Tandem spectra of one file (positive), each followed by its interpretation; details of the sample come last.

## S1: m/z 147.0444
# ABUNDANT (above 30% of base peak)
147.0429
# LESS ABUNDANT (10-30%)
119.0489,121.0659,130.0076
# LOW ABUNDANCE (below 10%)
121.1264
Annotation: Best ion formula, uncertain: C9H7O2+. Observed at 90 s.

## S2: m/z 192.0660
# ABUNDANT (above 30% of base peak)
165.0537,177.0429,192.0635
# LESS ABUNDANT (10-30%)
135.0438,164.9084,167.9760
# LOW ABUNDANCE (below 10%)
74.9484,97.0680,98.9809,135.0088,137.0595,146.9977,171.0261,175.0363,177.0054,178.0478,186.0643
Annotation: Best ion formula, uncertain: C10H10NO3+. Estimated probability 0.68. Observed at 90 s.
Candidates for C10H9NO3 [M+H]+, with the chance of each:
0.04 2-(6-methoxy-1,3-benzodioxol-4-yl)acetonitrile, COc1cc(CC#N)c2c(c1)OCO2
0.03 2-(5-methoxy-1,3-benzodioxol-4-yl)acetonitrile, COc1ccc2c(c1CC#N)OCO2
0.03 2-(4-methoxy-1,3-benzodioxol-5-yl)acetonitrile, COc1c(CC#N)ccc2c1OCO2
0.90 none of these
Assigned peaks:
135.0438: C8H7O2+ loss of C2H3NO
137.0595: C8H9O2+ loss of C2HNO
165.0537: C9H9O3+ loss of HCN
192.0635: C10H10NO3+ precursor

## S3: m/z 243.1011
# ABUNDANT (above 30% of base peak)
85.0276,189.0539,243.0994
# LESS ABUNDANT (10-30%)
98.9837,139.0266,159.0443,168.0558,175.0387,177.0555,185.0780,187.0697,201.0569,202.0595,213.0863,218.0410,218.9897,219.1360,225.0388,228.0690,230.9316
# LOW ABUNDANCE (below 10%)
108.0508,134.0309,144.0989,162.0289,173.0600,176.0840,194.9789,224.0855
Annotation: Ion formula C15H15O3+; adduct and structure open. Observed at 91 s.

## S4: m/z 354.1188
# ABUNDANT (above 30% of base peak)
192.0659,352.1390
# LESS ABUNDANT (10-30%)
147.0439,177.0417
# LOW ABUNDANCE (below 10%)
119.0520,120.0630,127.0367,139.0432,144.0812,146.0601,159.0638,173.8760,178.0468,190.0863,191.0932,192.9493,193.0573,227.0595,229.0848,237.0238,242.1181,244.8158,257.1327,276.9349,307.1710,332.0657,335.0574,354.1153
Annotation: Ion C16H20NO8+, likely [M+H]+ of C16H19NO8; structure open. Estimated probability 0.76. Observed at 92 s.
Assigned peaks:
147.0439: C9H7O2+
190.0863: C11H12NO2+
192.0659: C10H10NO3+
354.1153: C16H20NO8+ precursor

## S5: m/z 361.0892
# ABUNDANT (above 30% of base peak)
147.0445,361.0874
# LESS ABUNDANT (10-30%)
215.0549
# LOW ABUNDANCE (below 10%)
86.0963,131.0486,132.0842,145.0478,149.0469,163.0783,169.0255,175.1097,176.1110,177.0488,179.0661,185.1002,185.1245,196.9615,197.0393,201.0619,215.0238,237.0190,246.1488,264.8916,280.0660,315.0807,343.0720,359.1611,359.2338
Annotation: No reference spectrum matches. No confident formula. Fragments with one fitting formula: 86.0963 C5H12N+. Commonly read as 86.0963 (leucine or isoleucine immonium), though other structures fit. Observed at 93 s.

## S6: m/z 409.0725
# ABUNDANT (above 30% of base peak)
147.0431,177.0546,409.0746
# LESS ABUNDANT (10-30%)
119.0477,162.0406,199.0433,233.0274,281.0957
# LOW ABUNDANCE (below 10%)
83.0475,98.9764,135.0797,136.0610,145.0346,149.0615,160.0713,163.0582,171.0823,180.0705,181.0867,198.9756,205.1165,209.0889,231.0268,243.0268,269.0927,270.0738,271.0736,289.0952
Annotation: Best ion formula, uncertain: C16H18NaO11+. A better scan would help confirm this. Observed at 93 s.

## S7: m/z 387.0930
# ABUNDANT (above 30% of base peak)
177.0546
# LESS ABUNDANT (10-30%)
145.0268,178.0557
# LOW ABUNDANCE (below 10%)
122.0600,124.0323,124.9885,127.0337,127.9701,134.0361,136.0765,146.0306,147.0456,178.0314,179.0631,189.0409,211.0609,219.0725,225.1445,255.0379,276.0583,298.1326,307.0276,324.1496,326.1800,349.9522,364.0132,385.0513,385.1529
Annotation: Ion C16H19O11+, likely [M+H]+ of C16H18O11; structure open. A better scan would help confirm this. Estimated probability 0.92. Observed at 93 s.
Candidates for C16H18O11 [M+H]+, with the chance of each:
0.26 O-Feruloylgalactaric acid, COc1cc(C=CC(=O)OC(C(=O)O)C(O)C(O)C(O)C(=O)O)ccc1O
0.74 none of these
Assigned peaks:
145.0268: C9H5O2+
177.0546: C10H9O3+

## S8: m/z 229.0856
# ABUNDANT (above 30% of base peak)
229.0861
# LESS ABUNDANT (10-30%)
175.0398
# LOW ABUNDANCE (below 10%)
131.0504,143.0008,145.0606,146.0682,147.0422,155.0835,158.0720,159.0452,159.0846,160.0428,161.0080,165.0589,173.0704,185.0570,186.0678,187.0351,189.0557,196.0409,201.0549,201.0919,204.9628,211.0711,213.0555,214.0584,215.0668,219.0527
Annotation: Ion C14H13O3+, likely [M+H]+ of C14H12O3; structure open. A better scan would help confirm this. Estimated probability 0.80. Observed at 93 s.
Candidates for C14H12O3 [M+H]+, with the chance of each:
0.08 Seselin, CC1(C)C=Cc2c(ccc3ccc(=O)oc23)O1
0.07 angenomalin, C=C(C)C1Cc2c(ccc3ccc(=O)oc23)O1
0.85 none of these
Assigned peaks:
131.0504: C9H7O+ loss of C5H6O2
159.0452: C10H7O2+ loss of C4H6O
175.0398: C10H7O3+ loss of C4H6
189.0557: C11H9O3+ loss of C3H4
201.0549: C12H9O3+ loss of C2H4
201.0919: C13H13O2+ loss of CO
213.0555: C13H9O3+ loss of CH4
229.0861: C14H13O3+ precursor

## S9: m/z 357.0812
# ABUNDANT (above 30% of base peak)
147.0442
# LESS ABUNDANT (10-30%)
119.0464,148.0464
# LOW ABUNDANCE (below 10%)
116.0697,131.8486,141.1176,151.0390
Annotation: Best ion formula, uncertain: C15H17O10+. Another ion of the same compound would help confirm this. Estimated probability 0.72. Observed at 96 s.
Assigned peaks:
147.0442: C9H7O2+

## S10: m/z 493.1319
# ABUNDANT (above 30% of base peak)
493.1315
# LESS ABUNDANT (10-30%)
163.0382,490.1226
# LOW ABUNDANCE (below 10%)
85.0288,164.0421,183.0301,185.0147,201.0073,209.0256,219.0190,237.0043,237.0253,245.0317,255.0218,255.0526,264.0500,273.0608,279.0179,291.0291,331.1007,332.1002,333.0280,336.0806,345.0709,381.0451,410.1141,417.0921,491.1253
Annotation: Ion formula C21H26NaO12+; adduct and structure open. Observed at 97 s.

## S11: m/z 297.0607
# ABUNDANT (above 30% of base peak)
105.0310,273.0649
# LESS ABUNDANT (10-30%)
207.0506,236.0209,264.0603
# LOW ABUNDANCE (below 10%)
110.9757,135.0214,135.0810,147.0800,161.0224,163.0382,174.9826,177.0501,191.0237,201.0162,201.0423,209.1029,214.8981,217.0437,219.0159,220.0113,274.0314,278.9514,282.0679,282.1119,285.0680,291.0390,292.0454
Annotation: Best ion formula, uncertain: C13H13O8+. A better scan would help confirm this. Some main peaks are unassigned, so the spectrum may be mixed. Observed at 100 s.

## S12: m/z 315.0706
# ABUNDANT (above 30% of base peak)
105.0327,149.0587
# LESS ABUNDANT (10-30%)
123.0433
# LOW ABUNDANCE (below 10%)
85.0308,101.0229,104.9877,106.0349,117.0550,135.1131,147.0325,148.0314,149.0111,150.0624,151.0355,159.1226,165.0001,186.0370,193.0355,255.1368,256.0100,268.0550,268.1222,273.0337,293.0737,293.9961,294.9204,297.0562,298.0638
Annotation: Best ion formula, uncertain: C13H15O9+. Another ion of the same compound would help confirm this. Estimated probability 0.79. Observed at 100 s.
Assigned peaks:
105.0327: C7H5O+
123.0433: C7H7O2+
149.0587: C9H9O2+

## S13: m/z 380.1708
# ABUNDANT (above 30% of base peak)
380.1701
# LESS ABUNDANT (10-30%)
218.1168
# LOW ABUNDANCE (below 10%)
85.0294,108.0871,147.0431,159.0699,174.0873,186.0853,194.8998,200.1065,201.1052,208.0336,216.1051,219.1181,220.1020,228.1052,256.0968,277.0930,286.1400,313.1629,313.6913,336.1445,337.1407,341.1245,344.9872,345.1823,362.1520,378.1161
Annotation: Ion C19H26NO7+, likely [M+H]+ of C19H25NO7; structure open. A better scan would help confirm this. Estimated probability 0.90. Observed at 101 s.
Assigned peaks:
85.0294: C4H5O2+
147.0431: C9H7O2+
200.1065: C13H14NO+
218.1168: C13H16NO2+
313.1629: C16H25O6+ loss of C3HNO
336.1445: C17H22NO6+ loss of C2H4O
380.1701: C19H26NO7+ precursor

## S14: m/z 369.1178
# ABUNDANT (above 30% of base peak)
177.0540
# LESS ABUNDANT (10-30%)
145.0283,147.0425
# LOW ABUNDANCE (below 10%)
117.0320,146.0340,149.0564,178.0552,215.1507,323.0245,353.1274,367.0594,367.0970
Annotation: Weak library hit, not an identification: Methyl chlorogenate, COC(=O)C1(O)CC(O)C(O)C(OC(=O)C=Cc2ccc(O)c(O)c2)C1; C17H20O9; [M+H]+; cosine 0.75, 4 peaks. No confident formula. Observed at 101 s.

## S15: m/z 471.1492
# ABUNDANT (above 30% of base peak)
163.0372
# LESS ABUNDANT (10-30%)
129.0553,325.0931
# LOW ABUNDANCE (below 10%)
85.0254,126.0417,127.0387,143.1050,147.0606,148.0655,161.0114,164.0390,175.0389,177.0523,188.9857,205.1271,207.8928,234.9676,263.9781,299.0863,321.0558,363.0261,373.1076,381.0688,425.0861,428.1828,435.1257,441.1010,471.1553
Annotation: Ion C21H27O12+, likely [M+H]+ of C21H26O12; structure open. Some main peaks are unassigned, so the spectrum may be mixed. Observed at 101 s.

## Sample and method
Species: Citrus sinensis
MS platform: maXis 4G
Preparation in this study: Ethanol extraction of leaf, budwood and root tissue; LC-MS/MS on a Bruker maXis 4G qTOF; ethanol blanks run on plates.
Setting: orchard grove
Genotype: rootstock Swingle
Disease rating: 3.5
Extract: ethanol
Material: Roots
Strain: Valencia scion
Title: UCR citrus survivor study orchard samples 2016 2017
